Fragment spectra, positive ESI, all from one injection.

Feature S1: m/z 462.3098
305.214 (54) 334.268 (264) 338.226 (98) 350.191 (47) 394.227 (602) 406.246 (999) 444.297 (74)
Likely echinulin, C=CC(C)(C)c1[nH]c2c(CC=C(C)C)cc(CC=C(C)C)cc2c1CC1N=C(O)C(C)N=C1O (C29H39N3O2, [M+H]+). Class: Carboxylic acids and derivatives. A better scan would help confirm this. (p = 0.82). Observed at 411 s.
Structure candidates for C29H39N3O2 [M+H]+, most likely first: echinulin, C=CC(C)(C)c1[nH]c2c(CC=C(C)C)cc(CC=C(C)C)cc2c1CC1N=C(O)C(C)N=C1O (82%); not listed (18%)
Assigned peaks: 406.246 C25H32N3O2+ (loss of C4H8)

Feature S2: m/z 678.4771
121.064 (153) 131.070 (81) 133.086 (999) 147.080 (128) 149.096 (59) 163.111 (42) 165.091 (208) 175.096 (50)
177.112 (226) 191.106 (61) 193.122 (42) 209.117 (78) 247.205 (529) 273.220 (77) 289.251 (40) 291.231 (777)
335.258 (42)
[M+NH4]+ of C35H64O11; a weak lead is CCCCCCCCCc1ccc(OCCOCCOCCOCCOCCOCCOCCOCCOCCOCCO)cc1 or something close to it. Class: Phenol ethers. (p = 0.53). Observed at 399 s.
Structure candidates for C35H64O11 [M+NH4]+, most likely first: CCCCCCCCCc1ccc(OCCOCCOCCOCCOCCOCCOCCOCCOCCOCCO)cc1 (34%); CC(C)CC(C)CC(C)c1ccc(OCCOCCOCCOCCOCCOCCOCCOCCOCCOCCO)cc1 (6%); CCC(C)CCC(CC)c1ccc(OCCOCCOCCOCCOCCOCCOCCOCCOCCOCCO)cc1 (6%); CCCCCCC(C)(C)c1ccc(OCCOCCOCCOCCOCCOCCOCCOCCOCCOCCO)cc1 (4%); CC(C)CCCCCCc1ccc(OCCOCCOCCOCCOCCOCCOCCOCCOCCOCCO)cc1 (3%); not listed (47%)
Assigned peaks: 335.258 C21H35O3+; 291.231 C19H31O2+; 289.251 C20H33O+; 273.220 C19H29O+; 247.205 C17H27O+; 209.117 C12H17O3+; 193.122 C12H17O2+; 191.106 C12H15O2+; 177.112 C8H17O4+; 175.096 C8H15O4+; 165.091 C10H13O2+; 163.111 C11H15O+; 149.096 C10H13O+; 147.080 C10H11O+; 133.086 C6H13O3+; 131.070 C6H11O3+; 121.064 C8H9O+

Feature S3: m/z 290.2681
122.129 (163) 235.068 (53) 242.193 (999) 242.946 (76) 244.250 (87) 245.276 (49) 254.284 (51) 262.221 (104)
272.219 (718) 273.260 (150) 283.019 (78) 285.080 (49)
Best ion formula, uncertain: C16H36NO3+. Much of the strong signal is not assigned to this ion. Observed at 400 s.

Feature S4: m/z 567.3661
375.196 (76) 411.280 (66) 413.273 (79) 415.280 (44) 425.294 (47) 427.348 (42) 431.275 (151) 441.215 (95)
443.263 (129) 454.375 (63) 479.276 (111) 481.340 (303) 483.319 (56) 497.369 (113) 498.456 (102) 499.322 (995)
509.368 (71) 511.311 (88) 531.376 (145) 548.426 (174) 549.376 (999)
Composition C35H51O6+; not identified further. A better scan would help confirm this. Much of the strong signal is not assigned to this ion. Observed at 398 s.

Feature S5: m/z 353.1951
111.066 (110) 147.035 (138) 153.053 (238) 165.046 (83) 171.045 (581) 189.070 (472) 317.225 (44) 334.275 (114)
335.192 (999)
Composition C19H29O6+; not identified further. A better scan would help confirm this. Observed at 401 s.

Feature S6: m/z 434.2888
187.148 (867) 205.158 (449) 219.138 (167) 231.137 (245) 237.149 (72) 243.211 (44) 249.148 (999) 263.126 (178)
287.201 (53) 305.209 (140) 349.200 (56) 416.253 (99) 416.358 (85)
Best ion formula, uncertain: C25H40NO5+. (p = 0.72). Observed at 409 s.
Assigned peaks: 349.200 C20H29O5+ (loss of C5H11N); 305.209 C19H29O3+ (loss of C6H11NO2); 287.201 C19H27O2+ (loss of C6H13NO3); 263.126 C15H19O4+ (loss of C10H21NO); 249.148 C15H21O3+ (loss of C10H19NO2); 243.211 C18H27+ (loss of C7H13NO5); 237.149 C14H21O3+ (loss of C11H19NO2); 231.137 C15H19O2+; 219.138 C14H19O2+; 205.158 C14H21O+; 187.148 C14H19+

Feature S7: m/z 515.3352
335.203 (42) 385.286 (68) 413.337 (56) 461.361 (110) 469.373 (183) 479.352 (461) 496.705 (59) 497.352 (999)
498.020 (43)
Composition C31H47O6+; not identified further. A better scan would help confirm this. Much of the strong signal is not assigned to this ion. Observed at 399 s.

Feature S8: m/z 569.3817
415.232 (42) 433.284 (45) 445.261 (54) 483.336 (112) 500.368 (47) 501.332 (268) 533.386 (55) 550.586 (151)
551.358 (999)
Composition C35H53O6+; not identified further. A better scan would help confirm this. Much of the strong signal is not assigned to this ion. Observed at 402 s.

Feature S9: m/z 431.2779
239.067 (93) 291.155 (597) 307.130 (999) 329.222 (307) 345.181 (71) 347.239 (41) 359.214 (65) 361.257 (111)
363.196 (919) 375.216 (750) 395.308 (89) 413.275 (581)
Composition C26H39O5+; not identified further. A better scan would help confirm this. Much of the strong signal is not assigned to this ion. Observed at 407 s.

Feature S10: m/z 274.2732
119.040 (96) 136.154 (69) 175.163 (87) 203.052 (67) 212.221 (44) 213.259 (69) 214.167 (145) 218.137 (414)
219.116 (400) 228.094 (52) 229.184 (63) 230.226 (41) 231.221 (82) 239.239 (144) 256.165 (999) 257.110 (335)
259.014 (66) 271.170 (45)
Best ion formula, uncertain: C16H36NO2+. Much of the strong signal is not assigned to this ion. Observed at 400 s.

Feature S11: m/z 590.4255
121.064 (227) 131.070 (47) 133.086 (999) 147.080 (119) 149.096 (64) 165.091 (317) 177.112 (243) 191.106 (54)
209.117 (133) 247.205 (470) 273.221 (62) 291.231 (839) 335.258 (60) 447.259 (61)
[M+NH4]+ of C31H56O9; a weak lead is CCCCCCCCCc1ccc(OCCOCCOCCOCCOCCOCCOCCOCCO)cc1 or something close to it. (p = 0.52). Observed at 401 s.
Structure candidates for C31H56O9 [M+NH4]+, most likely first: CCCCCCCCCc1ccc(OCCOCCOCCOCCOCCOCCOCCOCCO)cc1 (32%); CCCCCCC(C)(C)c1ccc(OCCOCCOCCOCCOCCOCCOCCOCCO)cc1 (6%); CCC(C)CCC(CC)c1ccc(OCCOCCOCCOCCOCCOCCOCCOCCO)cc1 (4%); CCCCC(CCCC)c1ccc(OCCOCCOCCOCCOCCOCCOCCOCCO)cc1 (4%); CCCCCC(C)(CC)c1ccc(OCCOCCOCCOCCOCCOCCOCCOCCO)cc1 (3%); not listed (51%)
Assigned peaks: 447.259 C22H39O9+ (loss of C9H21N); 291.231 C19H31O2+; 273.221 C19H29O+; 247.205 C17H27O+; 209.117 C12H17O3+; 191.106 C12H15O2+; 165.091 C10H13O2+; 149.096 C10H13O+; 147.080 C10H11O+; 131.070 C6H11O3+; 121.064 C8H9O+

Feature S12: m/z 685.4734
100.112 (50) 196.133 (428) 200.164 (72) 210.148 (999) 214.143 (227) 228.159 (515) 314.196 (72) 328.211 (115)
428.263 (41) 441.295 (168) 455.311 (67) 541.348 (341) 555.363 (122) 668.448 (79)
C35H65N4O9+; most likely C35H61N3O9 as [M+NH4]+. No structure assigned. (p = 0.98). Observed at 402 s.
Structure candidates for C35H61N3O9 [M+NH4]+, most likely first: Enniatin A1, CCC(C)C1C(=O)OC(C(C)C)C(=O)N(C)C(C(C)CC)C(=O)OC(C(C)C)C(=O)N(C)C(C(C)C)C(=O)OC(C(C)C)C(=O)N1C (10%); CCC(C)C1C(=O)OC(C(C)C)C(=O)N(C)C(CC(C)C)C(=O)OC(C(C)C)C(=O)N(C)C(C(C)C)C(=O)OC(C(C)C)C(=O)N1C (3%); not listed (87%)
Assigned peaks: 668.448 C35H62N3O9+ (loss of NH3); 555.363 C29H51N2O8+ (loss of C6H14N2O); 541.348 C28H49N2O8+ (loss of C7H16N2O); 455.311 C24H43N2O6+; 441.295 C23H41N2O6+; 428.263 C22H38NO7+; 328.211 C17H30NO5+; 314.196 C16H28NO5+; 228.159 C12H22NO3+; 214.143 C11H20NO3+; 210.148 C12H20NO2+; 200.164 C11H22NO2+; 196.133 C11H18NO2+; 100.112 C6H14N+

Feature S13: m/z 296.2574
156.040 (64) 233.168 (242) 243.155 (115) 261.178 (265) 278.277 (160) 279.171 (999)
Best ion formula, uncertain: C18H34NO2+. Much of the strong signal is not assigned to this ion. Observed at 405 s.

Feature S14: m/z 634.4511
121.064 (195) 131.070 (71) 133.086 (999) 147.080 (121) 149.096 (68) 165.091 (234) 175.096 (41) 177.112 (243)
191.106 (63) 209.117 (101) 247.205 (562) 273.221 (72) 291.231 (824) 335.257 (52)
Tentatively Nonoxynol-9, CCCCCCCCCc1ccc(OCCOCCOCCOCCOCCOCCOCCOCCOCCO)cc1 (C33H60O10, [M+NH4]+). Class: Phenol ethers. (p = 0.52). Observed at 404 s.
Structure candidates for C33H60O10 [M+NH4]+, most likely first: Nonoxynol-9, CCCCCCCCCc1ccc(OCCOCCOCCOCCOCCOCCOCCOCCOCCO)cc1 (52%); CCC(C)CCC(CC)c1ccc(OCCOCCOCCOCCOCCOCCOCCOCCOCCO)cc1 (7%); CCC(C)CC(C)(CC)c1ccc(OCCOCCOCCOCCOCCOCCOCCOCCOCCO)cc1 (6%); CCCCCCC(C)(C)c1ccc(OCCOCCOCCOCCOCCOCCOCCOCCOCCO)cc1 (5%); not listed (30%)
Assigned peaks: 335.257 C21H35O3+; 291.231 C19H31O2+; 273.221 C19H29O+; 247.205 C17H27O+; 209.117 C12H17O3+; 191.106 C12H15O2+; 177.112 C8H17O4+; 175.096 C8H15O4+; 165.091 C10H13O2+; 149.096 C10H13O+; 147.080 C10H11O+; 133.086 C6H13O3+; 131.070 C6H11O3+; 121.064 C8H9O+

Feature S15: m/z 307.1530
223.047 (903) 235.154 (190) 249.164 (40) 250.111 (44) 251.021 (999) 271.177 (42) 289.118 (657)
Composition C17H23O5+; not identified further. A better scan would help confirm this. Much of the strong signal is not assigned to this ion. Observed at 411 s.

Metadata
Source given for the study: soil microbial community
Mass spectrometer: LTQ Orbitrap Velos Pro
Preparation in this study: Soil extracted with MPLEx (chloroform/methanol/water); lipid layer analysed by reversed-phase LC-MS/MS (CSH C18, 34 min gradient) on an LTQ Orbitrap Velos Pro, positive mode, HCD and CID.
Time: 0 min after wet-up
Treatment: dry soil, no rewetting
Material: arid grassland soil
Method: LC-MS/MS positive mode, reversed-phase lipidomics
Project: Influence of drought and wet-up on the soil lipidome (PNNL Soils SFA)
